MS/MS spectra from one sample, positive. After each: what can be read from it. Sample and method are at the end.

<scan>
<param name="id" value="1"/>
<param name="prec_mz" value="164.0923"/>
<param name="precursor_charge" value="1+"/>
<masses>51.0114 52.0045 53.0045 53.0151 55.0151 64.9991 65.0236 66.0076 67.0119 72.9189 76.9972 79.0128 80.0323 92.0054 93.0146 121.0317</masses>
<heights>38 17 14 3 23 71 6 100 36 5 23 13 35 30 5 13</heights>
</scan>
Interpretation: C7H10N5+; most likely C7H9N5 as [M+H]+. No structure assigned. Much of the strong signal is not assigned to this ion. RT 0.8 min.

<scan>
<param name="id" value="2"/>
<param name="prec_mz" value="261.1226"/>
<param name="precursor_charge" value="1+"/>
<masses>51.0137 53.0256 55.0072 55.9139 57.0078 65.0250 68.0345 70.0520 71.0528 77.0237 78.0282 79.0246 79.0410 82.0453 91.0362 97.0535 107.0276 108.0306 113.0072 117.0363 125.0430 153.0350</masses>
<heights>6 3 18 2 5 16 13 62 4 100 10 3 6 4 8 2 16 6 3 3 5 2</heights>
<ann>"" "" "" "" "" "" "" "" "" "C2H5O3+" "" "" "" "" "" "" "" "" "" "" "" ""</ann>
</scan>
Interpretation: [M+H]+ of C14H16N2O3; probably cyclo(tyrosyl-prolyl), O=C1NC(Cc2ccc(O)cc2)C(=O)N2CCCC12 or a near isomer. A better scan would help confirm this. RT 0.9 min.
Structure candidates for C14H16N2O3 [M+H]+, most likely first: 0.86 cyclo(tyrosyl-prolyl), O=C1NC(Cc2ccc(O)cc2)C(=O)N2CCCC12 | 0.14 something else

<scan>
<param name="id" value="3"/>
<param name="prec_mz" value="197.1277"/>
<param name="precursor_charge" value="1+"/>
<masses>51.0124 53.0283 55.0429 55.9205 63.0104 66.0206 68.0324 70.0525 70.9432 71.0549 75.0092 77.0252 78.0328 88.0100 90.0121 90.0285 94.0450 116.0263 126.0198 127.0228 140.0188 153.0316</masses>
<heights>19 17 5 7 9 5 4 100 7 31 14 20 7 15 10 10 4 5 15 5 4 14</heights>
<ann>"" "" "" "" "" "" "" "" "" "" "" "" "C5H4N+" "" "" "" "" "" "" "" "" ""</ann>
</scan>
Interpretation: Tentative composition C10H17N2O2+. A better scan would help confirm this. RT 0.9 min.
Structure candidates for C10H16N2O2 [M+H]+, most likely first: 0.13 2-(pyrrolidine-1-carbonyl)pyrrolidine-1-carbaldehyde, O=CN1CCCC1C(=O)N1CCCC1 | 0.87 something else

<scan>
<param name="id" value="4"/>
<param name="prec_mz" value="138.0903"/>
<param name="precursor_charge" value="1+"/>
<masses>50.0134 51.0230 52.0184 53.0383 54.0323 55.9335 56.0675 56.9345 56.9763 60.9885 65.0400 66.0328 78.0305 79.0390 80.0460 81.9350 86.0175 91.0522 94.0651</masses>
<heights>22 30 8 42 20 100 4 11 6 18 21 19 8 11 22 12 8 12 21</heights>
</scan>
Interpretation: C8H12NO+; most likely C8H11NO as [M+H]+. No structure assigned. Much of the strong signal is not assigned to this ion. RT 0.8 min.

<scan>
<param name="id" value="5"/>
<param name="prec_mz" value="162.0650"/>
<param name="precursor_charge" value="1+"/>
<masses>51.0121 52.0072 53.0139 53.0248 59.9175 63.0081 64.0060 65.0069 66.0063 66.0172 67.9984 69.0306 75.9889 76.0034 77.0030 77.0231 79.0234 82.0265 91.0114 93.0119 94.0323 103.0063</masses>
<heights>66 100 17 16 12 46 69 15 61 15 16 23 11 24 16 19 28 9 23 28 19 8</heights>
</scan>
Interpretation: The ion is C8H8N3O+. A better scan would help confirm this. Much of the strong signal is not assigned to this ion. RT 0.8 min.

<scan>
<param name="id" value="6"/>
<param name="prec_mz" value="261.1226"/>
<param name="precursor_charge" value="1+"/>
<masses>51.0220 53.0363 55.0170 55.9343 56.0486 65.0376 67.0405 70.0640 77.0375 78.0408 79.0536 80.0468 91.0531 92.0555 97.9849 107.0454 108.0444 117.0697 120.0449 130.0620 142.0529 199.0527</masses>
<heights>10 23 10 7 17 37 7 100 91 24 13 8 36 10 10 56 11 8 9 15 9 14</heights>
<ann>"C4H3+" "" "C3H3O+" "" "C3H6N+" "C5H5+" "" "C4H8N+" "C6H5+" "" "C6H7+" "" "C7H7+" "" "" "C2H7N2O3+" "C6H6NO+" "C9H9+" "C7H6NO+" "" "" ""</ann>
</scan>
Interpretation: [M+H]+ of C14H16N2O3; probably cyclo(tyrosyl-prolyl), O=C1NC(Cc2ccc(O)cc2)C(=O)N2CCCC12 or a near isomer. RT 1.0 min.
Structure candidates for C14H16N2O3 [M+H]+, most likely first: 0.88 cyclo(tyrosyl-prolyl), O=C1NC(Cc2ccc(O)cc2)C(=O)N2CCCC12 | 0.12 something else

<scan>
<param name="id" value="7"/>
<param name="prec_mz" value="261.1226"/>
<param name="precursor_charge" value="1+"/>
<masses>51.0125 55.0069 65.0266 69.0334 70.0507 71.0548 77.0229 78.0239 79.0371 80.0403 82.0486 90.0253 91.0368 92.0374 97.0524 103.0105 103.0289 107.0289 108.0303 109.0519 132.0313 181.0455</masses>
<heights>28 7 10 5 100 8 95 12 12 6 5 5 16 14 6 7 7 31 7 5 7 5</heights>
<ann>"" "" "" "C4H5O+" "" "" "C2H5O3+" "" "C2H7O3+" "" "" "" "" "" "" "" "" "" "" "" "" ""</ann>
</scan>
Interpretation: [M+H]+ of C14H16N2O3; probably cyclo(tyrosyl-prolyl), O=C1NC(Cc2ccc(O)cc2)C(=O)N2CCCC12 or a near isomer. Class: Carboxylic acids and derivatives. A better scan would help confirm this. RT 1.0 min.
Structure candidates for C14H16N2O3 [M+H]+, most likely first: 0.86 cyclo(tyrosyl-prolyl), O=C1NC(Cc2ccc(O)cc2)C(=O)N2CCCC12 | 0.14 something else

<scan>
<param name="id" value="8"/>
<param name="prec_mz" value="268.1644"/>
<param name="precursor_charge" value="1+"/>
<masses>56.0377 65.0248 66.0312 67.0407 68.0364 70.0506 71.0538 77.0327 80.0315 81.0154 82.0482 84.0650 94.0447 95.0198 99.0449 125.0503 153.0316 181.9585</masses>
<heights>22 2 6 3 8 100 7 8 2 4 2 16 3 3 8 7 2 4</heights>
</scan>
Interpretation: Tentative composition C13H22N3O3+. A better scan would help confirm this. RT 0.9 min.

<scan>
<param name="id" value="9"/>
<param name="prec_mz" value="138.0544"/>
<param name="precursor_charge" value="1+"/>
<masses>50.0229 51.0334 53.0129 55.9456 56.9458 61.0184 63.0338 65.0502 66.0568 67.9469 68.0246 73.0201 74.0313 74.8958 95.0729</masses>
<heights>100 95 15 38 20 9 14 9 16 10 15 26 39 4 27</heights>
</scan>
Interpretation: The ion is C7H8NO2+. Much of the strong signal is not assigned to this ion. RT 0.9 min.

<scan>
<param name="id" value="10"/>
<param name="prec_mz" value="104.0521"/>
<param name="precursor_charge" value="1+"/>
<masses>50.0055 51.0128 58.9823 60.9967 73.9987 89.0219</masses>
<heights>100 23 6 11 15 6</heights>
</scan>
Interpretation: Tentative formulas, best first: C4H10NS+ (score 0.38, explains 59%). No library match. RT 0.9 min.

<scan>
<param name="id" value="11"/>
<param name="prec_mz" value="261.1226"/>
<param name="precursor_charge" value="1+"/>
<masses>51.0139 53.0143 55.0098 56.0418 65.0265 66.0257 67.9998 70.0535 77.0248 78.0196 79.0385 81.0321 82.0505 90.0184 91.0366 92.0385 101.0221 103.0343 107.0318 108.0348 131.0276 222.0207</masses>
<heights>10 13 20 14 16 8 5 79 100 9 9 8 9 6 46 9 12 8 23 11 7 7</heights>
<ann>"" "C2HN2+" "" "" "" "" "" "" "" "CH4NO3+" "C2H7O3+" "C5H5O+" "" "C2H4NO3+" "" "" "C4H5O3+" "" "" "" "" ""</ann>
</scan>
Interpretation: [M+H]+ of C14H16N2O3; probably cyclo(tyrosyl-prolyl), O=C1NC(Cc2ccc(O)cc2)C(=O)N2CCCC12 or a near isomer. A better scan would help confirm this. RT 1.0 min.
Structure candidates for C14H16N2O3 [M+H]+, most likely first: 0.86 cyclo(tyrosyl-prolyl), O=C1NC(Cc2ccc(O)cc2)C(=O)N2CCCC12 | 0.14 something else

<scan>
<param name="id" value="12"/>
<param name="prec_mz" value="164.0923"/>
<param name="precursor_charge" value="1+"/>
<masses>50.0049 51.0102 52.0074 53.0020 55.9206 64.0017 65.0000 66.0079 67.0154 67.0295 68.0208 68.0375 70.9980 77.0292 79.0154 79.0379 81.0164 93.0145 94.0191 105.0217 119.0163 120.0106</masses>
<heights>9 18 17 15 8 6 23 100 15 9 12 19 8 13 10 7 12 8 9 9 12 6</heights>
<ann>"" "" "" "" "" "" "" "" "" "C3H3N2+ loss of C4H7N3" "" "" "" "" "" "" "" "" "" "" "" ""</ann>
</scan>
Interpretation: Tentative composition C7H10N5+. RT 0.8 min.

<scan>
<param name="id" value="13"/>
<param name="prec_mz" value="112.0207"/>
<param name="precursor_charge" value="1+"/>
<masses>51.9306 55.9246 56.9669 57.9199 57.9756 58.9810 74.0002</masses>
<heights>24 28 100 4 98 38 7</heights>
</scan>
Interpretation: Reads as inorganic or metal-containing ion. A better scan would help confirm this. RT 0.8 min.

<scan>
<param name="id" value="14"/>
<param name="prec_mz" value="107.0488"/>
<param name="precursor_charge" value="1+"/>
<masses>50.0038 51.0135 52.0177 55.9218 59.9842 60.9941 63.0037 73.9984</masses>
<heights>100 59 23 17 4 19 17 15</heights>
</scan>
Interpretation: Tentative composition C7H7O+. A better scan would help confirm this. Much of the strong signal is not assigned to this ion. RT 1.0 min.

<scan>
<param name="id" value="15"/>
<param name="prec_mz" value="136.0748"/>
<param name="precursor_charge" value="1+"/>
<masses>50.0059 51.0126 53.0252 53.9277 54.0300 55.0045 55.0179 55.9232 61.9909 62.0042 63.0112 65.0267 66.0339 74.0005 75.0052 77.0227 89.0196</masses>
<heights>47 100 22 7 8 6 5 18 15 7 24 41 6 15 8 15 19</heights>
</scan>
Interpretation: Tentative composition C8H10NO+. A better scan would help confirm this. Much of the strong signal is not assigned to this ion. RT 1.0 min.

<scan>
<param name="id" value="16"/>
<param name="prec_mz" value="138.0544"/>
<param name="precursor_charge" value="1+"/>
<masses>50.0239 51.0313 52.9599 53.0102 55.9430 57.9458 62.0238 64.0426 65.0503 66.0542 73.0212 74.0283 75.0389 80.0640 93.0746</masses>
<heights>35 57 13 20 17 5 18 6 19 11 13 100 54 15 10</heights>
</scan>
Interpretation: The ion is C7H8NO2+. Much of the strong signal is not assigned to this ion. RT 0.9 min.

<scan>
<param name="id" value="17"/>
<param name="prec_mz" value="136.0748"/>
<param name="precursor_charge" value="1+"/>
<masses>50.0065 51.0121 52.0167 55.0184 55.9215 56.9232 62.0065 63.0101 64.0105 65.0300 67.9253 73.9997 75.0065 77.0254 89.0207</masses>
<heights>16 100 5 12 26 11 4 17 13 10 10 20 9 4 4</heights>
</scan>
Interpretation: Tentative composition C8H10NO+. A better scan would help confirm this. Much of the strong signal is not assigned to this ion. RT 1.0 min.

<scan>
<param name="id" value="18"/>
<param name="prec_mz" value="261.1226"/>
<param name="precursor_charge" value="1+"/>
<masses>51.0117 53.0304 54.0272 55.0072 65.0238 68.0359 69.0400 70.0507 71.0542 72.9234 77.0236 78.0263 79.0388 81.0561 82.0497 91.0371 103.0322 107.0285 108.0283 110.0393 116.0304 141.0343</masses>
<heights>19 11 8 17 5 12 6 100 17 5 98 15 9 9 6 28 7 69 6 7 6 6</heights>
<ann>"" "" "" "" "CH5O3+" "" "" "" "" "" "C2H5O3+" "" "C2H7O3+" "" "" "C3H7O3+" "" "" "" "" "" ""</ann>
</scan>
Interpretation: [M+H]+ of C14H16N2O3; probably cyclo(tyrosyl-prolyl), O=C1NC(Cc2ccc(O)cc2)C(=O)N2CCCC12 or a near isomer. A better scan would help confirm this. RT 1.0 min.
Structure candidates for C14H16N2O3 [M+H]+, most likely first: 0.86 cyclo(tyrosyl-prolyl), O=C1NC(Cc2ccc(O)cc2)C(=O)N2CCCC12 | 0.14 something else

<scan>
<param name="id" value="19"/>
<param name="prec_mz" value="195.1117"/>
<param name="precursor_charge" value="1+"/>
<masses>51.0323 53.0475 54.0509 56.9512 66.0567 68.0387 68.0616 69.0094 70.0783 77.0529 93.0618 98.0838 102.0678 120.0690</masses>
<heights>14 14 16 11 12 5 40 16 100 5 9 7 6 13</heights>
<ann>"" "" "" "" "" "" "" "C2HN2O+" "" "" "" "" "" ""</ann>
</scan>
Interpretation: C10H15N2O2+; most likely C10H14N2O2 as [M+H]+. No structure assigned. A better scan would help confirm this. RT 0.9 min.
Structure candidates for C10H14N2O2 [M+H]+, most likely first: 0.35 O=C1C2CCCN2C(=O)C2CCCN12 | 0.65 something else

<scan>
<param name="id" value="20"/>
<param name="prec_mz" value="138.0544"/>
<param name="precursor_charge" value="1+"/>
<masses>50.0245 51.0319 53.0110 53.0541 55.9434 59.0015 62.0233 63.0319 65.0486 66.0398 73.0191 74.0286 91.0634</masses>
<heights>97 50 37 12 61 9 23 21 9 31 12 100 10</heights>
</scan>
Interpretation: The ion is C7H8NO2+. Much of the strong signal is not assigned to this ion. RT 0.9 min.

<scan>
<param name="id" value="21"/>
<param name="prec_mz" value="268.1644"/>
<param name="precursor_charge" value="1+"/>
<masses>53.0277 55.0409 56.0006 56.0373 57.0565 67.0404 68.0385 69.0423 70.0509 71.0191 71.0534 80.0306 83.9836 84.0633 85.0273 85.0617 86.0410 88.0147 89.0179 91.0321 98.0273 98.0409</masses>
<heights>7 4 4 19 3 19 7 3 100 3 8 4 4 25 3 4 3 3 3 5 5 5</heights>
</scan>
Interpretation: Tentative composition C13H22N3O3+. A better scan would help confirm this. RT 0.8 min.

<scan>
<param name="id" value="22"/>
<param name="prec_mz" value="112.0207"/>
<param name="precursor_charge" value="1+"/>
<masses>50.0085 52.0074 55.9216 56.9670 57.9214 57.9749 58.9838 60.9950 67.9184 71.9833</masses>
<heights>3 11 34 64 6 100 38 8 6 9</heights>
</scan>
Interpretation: Reads as inorganic or metal-containing ion. A better scan would help confirm this. RT 0.8 min.

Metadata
Organism: Antarctic bacteria
MS platform: Agilent QTOF
Medium: YES
Treatment: lipopolysaccharide (LPS)
Project: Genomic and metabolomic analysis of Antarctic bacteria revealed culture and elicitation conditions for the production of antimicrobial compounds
